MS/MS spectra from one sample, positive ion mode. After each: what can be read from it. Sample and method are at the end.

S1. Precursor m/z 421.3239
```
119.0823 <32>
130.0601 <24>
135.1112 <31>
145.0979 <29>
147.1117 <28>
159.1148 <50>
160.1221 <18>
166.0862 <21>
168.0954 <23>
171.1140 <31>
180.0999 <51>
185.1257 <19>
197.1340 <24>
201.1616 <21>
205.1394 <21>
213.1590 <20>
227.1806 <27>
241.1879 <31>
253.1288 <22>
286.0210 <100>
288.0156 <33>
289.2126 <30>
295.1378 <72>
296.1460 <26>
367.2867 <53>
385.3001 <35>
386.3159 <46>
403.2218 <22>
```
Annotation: Precursor loses 2 H2O to 385.3001. By mass alone: 147.1117 C6H15N2O2+, 135.1112 C5H15N2O2+. RT = 7.0 min

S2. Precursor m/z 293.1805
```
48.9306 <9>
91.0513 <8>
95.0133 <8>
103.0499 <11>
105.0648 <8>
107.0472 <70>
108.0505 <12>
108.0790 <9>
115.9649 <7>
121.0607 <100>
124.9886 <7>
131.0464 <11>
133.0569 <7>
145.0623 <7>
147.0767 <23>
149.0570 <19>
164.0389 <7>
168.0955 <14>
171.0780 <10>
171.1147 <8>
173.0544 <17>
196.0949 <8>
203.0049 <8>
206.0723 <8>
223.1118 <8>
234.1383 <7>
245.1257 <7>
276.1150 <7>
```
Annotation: By mass alone: 105.0648 C3H9N2O2+. RT = 6.9 min

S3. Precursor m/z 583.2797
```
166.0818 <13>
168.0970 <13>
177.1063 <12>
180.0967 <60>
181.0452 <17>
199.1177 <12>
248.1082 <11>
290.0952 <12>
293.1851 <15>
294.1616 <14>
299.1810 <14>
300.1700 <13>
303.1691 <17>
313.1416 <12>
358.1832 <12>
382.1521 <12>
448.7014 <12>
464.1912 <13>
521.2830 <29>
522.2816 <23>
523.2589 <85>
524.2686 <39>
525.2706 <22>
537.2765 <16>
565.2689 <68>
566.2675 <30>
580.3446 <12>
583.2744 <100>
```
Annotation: Precursor loses H2O to 565.2689, CH2O2 to 537.2765, C2H4O2 to 523.2589. Formula candidates: C27H43N4O8S+, score 0.22. RT = 6.7 min

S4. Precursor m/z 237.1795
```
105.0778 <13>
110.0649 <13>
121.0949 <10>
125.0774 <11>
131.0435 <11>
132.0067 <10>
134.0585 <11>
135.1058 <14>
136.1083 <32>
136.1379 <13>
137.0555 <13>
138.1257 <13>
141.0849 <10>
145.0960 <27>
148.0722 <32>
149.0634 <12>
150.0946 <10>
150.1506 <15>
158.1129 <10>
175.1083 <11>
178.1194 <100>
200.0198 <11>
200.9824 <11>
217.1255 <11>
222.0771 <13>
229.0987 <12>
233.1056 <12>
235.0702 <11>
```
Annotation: No annotation. RT = 6.6 min

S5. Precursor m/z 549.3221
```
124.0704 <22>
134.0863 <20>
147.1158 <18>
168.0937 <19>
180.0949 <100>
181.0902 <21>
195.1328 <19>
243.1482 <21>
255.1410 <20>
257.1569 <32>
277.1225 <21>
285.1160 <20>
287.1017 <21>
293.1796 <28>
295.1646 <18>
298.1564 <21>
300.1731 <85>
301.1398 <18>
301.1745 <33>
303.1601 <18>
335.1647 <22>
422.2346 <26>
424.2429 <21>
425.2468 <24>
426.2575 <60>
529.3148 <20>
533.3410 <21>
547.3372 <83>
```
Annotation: Precursor loses HF to 529.3148. RT = 7.2 min

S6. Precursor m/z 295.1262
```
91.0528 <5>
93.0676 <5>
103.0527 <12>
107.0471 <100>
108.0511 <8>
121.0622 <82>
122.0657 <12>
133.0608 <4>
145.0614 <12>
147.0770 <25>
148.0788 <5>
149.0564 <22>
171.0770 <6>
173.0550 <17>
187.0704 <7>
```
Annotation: Tentative composition C14H19N2O5+. RT = 6.8 min

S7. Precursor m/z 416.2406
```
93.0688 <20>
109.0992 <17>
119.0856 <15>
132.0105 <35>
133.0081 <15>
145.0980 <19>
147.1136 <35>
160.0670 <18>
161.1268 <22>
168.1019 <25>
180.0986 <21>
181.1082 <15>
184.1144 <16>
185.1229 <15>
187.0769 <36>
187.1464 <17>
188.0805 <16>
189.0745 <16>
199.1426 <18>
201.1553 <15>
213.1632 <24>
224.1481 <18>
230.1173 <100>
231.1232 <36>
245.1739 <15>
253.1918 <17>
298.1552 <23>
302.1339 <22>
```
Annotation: Precursor loses C8H13NO5 to 213.1632. By mass alone: 119.0856 C9H11+. RT = 6.5 min

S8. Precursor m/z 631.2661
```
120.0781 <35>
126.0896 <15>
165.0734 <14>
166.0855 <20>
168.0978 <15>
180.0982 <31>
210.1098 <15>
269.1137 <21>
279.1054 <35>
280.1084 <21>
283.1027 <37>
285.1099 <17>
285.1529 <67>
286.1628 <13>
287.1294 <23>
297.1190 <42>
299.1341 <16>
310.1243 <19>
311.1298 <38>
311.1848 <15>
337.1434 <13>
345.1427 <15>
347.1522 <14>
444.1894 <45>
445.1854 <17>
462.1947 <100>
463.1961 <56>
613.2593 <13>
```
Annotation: Formula candidates: C35H39N2O9+, score 0.14. RT = 7.1 min

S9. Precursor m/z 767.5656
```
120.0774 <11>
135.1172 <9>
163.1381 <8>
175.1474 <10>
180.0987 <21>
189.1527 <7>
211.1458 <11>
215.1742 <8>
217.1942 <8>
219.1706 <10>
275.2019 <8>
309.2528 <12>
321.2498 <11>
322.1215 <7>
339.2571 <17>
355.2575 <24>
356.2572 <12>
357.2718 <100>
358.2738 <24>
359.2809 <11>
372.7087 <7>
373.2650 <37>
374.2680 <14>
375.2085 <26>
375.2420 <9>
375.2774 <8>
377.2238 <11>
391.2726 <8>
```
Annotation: By mass alone: 135.1172 C10H15+. RT = 7.8 min

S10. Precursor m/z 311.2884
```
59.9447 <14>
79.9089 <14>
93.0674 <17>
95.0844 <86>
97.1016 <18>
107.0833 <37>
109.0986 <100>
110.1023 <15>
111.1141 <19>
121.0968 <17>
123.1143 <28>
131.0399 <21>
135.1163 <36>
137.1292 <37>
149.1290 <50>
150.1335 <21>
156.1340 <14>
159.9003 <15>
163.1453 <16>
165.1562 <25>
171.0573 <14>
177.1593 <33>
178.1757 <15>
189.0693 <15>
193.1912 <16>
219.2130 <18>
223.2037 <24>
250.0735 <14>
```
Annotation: By mass alone: 97.1016 C7H13+. RT = 7.8 min

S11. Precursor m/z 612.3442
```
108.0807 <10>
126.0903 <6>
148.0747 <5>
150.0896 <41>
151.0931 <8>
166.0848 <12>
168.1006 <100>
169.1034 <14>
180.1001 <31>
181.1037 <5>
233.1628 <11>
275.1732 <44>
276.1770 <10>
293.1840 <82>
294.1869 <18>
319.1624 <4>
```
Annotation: Tentative composition C33H47N4O7+. What was isolated is the M+1 isotope of that ion. RT = 6.4 min

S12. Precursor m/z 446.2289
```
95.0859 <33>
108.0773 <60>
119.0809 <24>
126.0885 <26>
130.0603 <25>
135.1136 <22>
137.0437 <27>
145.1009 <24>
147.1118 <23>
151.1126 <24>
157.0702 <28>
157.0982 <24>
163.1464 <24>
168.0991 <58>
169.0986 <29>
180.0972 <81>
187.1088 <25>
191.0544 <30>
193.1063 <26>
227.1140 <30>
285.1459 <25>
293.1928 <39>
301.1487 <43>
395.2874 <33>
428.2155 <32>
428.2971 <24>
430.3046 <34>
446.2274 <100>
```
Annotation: Precursor loses H2O to 428.2155. By mass alone: 151.1126 C10H15O+, 145.1009 C11H13+, 95.0859 C7H11+. Formula candidates: C19H38NNaO7P+, score 0.14. RT = 6.5 min

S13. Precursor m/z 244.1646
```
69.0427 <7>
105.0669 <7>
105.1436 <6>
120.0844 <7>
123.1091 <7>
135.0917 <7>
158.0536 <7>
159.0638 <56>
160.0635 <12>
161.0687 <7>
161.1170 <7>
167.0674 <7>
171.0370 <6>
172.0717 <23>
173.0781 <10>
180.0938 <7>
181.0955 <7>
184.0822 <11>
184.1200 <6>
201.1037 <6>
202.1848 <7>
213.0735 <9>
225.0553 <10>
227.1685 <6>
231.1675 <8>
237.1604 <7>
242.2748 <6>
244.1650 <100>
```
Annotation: Formula candidates: C11H22N3O3+, score 0.11. RT = 7.0 min

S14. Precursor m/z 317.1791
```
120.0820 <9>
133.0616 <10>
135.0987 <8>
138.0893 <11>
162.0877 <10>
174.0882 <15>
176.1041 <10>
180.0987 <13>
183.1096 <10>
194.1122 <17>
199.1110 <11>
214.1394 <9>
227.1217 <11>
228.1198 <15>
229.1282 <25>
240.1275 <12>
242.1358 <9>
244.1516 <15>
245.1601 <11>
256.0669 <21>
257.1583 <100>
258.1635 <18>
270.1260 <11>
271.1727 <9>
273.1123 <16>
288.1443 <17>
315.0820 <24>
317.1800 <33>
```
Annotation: Precursor loses C2H4O2 to 257.1583. RT = 6.8 min

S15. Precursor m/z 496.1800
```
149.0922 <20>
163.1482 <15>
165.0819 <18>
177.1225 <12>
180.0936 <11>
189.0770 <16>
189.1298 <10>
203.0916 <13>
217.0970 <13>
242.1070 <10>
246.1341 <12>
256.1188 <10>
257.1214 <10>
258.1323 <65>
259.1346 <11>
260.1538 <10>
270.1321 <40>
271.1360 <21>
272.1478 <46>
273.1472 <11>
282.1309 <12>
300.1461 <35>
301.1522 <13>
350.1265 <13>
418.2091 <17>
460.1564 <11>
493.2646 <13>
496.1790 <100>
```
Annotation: Precursor loses 2 H2O to 460.1564. By mass alone: 163.1482 C12H19+. RT = 7.6 min

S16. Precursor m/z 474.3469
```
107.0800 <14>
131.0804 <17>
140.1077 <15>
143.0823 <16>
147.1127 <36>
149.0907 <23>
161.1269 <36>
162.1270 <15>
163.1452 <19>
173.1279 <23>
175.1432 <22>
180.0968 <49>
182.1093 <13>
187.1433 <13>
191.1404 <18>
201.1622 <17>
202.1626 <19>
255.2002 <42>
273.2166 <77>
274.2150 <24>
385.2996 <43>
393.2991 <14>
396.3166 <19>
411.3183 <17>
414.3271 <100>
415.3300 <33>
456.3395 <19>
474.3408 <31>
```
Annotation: Precursor loses C2H4O2 to 414.3271. By mass alone: 149.0907 C5H13N2O3+, 140.1077 C8H14NO+, 131.0804 C5H11N2O2+. RT = 6.7 min

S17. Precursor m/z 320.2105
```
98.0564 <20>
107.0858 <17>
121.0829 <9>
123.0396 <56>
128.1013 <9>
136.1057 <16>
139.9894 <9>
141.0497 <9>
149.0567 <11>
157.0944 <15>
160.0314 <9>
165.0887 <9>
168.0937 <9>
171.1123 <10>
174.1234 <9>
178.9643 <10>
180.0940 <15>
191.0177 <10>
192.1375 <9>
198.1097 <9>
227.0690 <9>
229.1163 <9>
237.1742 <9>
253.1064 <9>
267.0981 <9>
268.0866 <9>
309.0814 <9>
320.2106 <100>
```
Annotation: By mass alone: 107.0858 C8H11+. RT = 7.3 min

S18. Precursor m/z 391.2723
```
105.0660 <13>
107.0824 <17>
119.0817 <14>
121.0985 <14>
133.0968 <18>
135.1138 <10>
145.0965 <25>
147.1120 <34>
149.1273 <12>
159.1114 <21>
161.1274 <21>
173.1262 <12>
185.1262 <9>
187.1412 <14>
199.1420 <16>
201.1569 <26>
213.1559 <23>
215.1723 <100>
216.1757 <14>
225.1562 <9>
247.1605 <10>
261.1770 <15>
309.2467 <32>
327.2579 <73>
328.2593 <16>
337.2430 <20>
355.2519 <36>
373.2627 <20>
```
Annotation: Precursor loses H2O to 373.2627, 2 H2O to 355.2519, CH2O2 + H2O to 327.2579. By mass alone: 149.1273 C6H17N2O2+. RT = 7.4 min

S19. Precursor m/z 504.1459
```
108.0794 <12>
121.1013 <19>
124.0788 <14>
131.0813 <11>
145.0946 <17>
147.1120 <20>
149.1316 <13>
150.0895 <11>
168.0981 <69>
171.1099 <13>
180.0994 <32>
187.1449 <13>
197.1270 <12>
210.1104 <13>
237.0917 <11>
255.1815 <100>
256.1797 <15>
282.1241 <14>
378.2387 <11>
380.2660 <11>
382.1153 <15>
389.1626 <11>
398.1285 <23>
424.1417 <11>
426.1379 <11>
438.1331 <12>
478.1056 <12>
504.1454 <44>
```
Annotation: By mass alone: 121.1013 C9H13+. Formula candidates: C19H26N3O13+, score 0.20. RT = 6.8 min

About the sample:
Listed for the study as a whole: Homo sapiens, Rattus norvegicus
Instrument: maXis
Preparation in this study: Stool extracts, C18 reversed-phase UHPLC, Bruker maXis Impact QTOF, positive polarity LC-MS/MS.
Material: stool
Method: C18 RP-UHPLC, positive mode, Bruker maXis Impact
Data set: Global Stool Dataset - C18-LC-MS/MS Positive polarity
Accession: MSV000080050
